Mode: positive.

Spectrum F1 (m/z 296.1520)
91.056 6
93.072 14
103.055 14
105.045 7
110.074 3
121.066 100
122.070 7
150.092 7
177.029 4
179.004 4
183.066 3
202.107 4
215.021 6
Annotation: Neutral losses: C8H13NO5 to 93.072. Low-mass fragments fit 103.055 C8H7+, 93.072 C7H9+, 91.056 C7H7+. No confident formula. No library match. It comes off at 163 s.

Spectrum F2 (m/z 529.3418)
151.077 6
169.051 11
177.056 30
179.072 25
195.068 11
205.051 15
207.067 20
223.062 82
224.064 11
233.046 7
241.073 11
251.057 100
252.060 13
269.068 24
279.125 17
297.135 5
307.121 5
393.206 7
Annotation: Formula candidates: C27H50N2O6P+ 0.36. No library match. It comes off at 507 s.

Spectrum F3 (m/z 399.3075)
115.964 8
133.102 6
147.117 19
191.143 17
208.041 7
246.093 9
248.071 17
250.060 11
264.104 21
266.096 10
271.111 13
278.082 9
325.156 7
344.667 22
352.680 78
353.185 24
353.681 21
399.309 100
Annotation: Low-mass fragments fit 133.102 C10H13+. No confident formula. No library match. It comes off at 680 s.

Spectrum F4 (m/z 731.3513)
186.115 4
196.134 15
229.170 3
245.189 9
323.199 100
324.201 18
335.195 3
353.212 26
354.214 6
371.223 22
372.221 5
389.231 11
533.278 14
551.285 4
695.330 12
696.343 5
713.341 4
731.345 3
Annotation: Neutral losses: 2 H2O to 695.330. Formula candidates: C36H51N4O12+ 0.14. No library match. It comes off at 135 s.

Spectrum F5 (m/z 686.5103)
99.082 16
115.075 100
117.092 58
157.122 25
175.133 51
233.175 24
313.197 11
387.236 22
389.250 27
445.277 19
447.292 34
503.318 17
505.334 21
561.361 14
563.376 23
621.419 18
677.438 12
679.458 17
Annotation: Low-mass fragments fit 99.082 C6H11O+. Formula candidates: C38H73NO7P+ 0.23. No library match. It comes off at 546 s.

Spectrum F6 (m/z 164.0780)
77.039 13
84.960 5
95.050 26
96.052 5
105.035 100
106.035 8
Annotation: Tentative composition C10H11O2+. The selected precursor is its M+1 isotope peak. It comes off at 324 s.

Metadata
Sample origin: Homo sapiens
Acquired on: maXis
Preparation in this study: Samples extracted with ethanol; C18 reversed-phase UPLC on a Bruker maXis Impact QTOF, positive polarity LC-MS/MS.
Sample metadata: material: feces; clinical group: healthy late preterm infant; method: C18 RP-UPLC maXis Impact positive mode
